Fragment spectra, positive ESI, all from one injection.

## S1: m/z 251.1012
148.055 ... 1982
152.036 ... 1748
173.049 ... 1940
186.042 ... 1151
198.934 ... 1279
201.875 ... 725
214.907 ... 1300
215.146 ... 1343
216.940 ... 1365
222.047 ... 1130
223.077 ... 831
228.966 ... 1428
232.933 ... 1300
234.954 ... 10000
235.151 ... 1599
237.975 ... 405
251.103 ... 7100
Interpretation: Ion formula probably C10H16N2NaO4+. Another ion of the same compound would help confirm this. Some main peaks are unassigned, so the spectrum may be mixed. Retention time: 1.5 min.

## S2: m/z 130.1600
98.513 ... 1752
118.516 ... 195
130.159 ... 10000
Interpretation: Ion formula probably C8H20N+. A better scan would help confirm this. Retention time: 1.6 min.

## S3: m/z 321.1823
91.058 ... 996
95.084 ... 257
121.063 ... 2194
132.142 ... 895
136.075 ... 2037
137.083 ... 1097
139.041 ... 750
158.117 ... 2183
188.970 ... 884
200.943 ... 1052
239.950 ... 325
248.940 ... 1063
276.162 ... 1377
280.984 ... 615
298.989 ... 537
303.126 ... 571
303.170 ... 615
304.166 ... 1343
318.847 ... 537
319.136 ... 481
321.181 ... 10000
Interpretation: Ion formula probably C17H25N2O4+. Retention time: 2.0 min.
Annotated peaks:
  95.084 = C7H11+
  121.063 = C8H9O+
  136.075 = C8H10NO+
  158.117 = C8H16NO2+
  276.162 = C16H22NO3+ (loss of CH3NO)
  303.170 = C17H23N2O3+ (loss of H2O)
  321.181 = C17H25N2O4+ (precursor)

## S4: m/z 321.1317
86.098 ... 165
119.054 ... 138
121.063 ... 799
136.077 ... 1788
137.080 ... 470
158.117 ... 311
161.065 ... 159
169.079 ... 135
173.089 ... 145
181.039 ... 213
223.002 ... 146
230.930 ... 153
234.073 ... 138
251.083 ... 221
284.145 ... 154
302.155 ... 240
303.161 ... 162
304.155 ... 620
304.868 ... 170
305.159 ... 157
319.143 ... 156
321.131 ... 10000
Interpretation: By mass alone: 86.098 C5H12N+. Retention time: 2.1 min.

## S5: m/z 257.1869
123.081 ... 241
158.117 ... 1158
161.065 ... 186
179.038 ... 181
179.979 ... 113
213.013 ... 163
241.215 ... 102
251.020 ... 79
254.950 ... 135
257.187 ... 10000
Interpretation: Candidate ion formulas, none certain: C13H25N2O3+ (38% of fragment height). Retention time: 2.1 min.

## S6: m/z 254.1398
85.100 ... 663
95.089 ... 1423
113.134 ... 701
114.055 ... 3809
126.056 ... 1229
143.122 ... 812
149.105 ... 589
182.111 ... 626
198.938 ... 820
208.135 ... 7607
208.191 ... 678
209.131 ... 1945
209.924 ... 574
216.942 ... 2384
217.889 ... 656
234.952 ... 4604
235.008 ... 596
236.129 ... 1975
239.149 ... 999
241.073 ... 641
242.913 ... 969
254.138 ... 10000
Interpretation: Ion C13H20NO4+, likely [M+H]+ of C13H19NO4; structure open. Retention time: 2.4 min.
Annotated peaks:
  85.100 = C6H13+
  113.134 = C8H17+
  114.055 = C5H8NO2+
  126.056 = C6H8NO2+
  208.135 = C12H18NO2+ (loss of CH2O2)
  236.129 = C13H18NO3+ (loss of H2O)
  254.138 = C13H20NO4+ (precursor)

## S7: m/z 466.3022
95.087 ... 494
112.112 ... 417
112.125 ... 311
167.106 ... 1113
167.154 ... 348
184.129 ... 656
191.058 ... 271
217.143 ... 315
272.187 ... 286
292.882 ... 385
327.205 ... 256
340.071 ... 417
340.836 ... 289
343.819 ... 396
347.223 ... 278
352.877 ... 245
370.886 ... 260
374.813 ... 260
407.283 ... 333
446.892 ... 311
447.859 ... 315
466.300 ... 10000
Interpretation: By mass alone: 112.112 C7H14N+, 95.087 C7H11+. Retention time: 2.6 min.

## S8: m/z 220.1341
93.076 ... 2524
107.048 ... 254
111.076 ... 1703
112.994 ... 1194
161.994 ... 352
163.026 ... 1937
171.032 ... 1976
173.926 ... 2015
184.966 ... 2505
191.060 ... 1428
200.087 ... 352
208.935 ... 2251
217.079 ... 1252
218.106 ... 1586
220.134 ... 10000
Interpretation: Ion formula probably C13H18NO2+. A better scan would help confirm this. Some main peaks are unassigned, so the spectrum may be mixed. Retention time: 3.1 min.

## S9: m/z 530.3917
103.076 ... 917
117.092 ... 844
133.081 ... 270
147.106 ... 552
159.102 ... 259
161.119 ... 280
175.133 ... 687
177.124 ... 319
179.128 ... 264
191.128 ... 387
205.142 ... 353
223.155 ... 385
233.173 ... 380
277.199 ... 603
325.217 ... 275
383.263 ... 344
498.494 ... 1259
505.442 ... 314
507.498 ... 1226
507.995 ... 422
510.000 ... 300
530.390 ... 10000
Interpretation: No confident match or formula. Retention time: 4.5 min.

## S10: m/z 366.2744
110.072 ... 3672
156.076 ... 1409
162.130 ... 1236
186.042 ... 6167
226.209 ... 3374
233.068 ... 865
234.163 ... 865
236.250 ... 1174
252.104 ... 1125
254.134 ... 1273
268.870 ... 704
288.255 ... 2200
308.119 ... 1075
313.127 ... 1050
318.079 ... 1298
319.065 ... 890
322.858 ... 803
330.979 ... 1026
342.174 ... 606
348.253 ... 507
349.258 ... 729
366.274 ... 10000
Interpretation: Ion formula probably C20H36N3O3+. A better scan would help confirm this. Retention time: 5.0 min.

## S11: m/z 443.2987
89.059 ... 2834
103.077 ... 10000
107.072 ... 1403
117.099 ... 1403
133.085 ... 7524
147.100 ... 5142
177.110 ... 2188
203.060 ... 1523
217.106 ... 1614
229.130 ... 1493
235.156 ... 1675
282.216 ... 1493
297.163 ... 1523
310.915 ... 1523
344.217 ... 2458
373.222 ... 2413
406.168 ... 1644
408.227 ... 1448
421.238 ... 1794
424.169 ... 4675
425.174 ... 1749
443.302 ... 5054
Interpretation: By mass alone: 103.077 C5H11O2+, 89.059 C4H9O2+. Retention time: 5.0 min.

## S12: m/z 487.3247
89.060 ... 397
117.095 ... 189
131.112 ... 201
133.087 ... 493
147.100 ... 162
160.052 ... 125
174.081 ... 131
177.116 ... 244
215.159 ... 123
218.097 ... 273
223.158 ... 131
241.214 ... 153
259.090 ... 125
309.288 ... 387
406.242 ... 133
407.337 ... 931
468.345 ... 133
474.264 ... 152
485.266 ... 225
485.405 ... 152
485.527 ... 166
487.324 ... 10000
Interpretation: By mass alone: 89.060 C4H9O2+. Retention time: 6.2 min.

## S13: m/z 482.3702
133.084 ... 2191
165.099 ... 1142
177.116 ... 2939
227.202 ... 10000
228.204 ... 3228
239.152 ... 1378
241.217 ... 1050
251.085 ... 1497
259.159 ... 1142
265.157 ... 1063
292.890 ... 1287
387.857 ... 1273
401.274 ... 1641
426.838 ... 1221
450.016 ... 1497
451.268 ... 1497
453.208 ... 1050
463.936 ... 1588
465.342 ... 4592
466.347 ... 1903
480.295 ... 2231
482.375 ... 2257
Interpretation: Mass differences fit NH3 to 465.342. Retention time: 6.3 min.

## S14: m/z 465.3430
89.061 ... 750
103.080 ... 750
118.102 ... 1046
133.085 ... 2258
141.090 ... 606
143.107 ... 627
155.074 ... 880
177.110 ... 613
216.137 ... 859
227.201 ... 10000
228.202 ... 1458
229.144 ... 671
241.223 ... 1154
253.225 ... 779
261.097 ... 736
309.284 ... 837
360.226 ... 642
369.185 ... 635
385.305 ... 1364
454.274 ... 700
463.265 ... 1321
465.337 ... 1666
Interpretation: Ion formula probably C24H49O8+. Retention time: 6.3 min.
Possible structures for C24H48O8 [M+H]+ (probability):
  0.38 CCCCCCCCCCCC(=O)OCCOCCOCCOCCOCCOCCO
  0.62 something else
Annotated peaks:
  89.061 = C4H9O2+
  133.085 = C6H13O3+
  141.090 = C8H13O2+
  143.107 = C8H15O2+
  177.110 = C8H17O4+
  227.201 = C14H27O2+
  229.144 = C12H21O4+
  465.337 = C24H49O8+ (precursor)

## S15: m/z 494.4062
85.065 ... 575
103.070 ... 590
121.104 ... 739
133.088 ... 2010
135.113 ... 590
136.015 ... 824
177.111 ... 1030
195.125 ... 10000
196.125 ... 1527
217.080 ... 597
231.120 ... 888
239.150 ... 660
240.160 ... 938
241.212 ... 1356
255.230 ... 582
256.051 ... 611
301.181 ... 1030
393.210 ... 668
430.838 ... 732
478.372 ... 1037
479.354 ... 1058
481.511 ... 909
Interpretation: Ion formula probably C26H56NO7+. Another ion of the same compound would help confirm this. Retention time: 6.5 min.
Annotated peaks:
  85.065 = C5H9O+
  195.125 = C8H19O5+
  231.120 = C11H19O5+
  239.150 = C10H23O6+
  240.160 = C13H22NO3+
  255.230 = C16H31O2+
  478.372 = C25H52NO7+ (loss of CH4)

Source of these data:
Sample origin: Homo sapiens
Mass spectrometer: maXis
Preparation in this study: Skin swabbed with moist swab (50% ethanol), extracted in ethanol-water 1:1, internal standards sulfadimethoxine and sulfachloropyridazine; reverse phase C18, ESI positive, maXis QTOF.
Method: C18 reverse phase, ESI positive, maXis
Extract: ethanol-water 1:1
Clinical group: healthy
Material: facial skin swab
Title: Shiseido skin samples
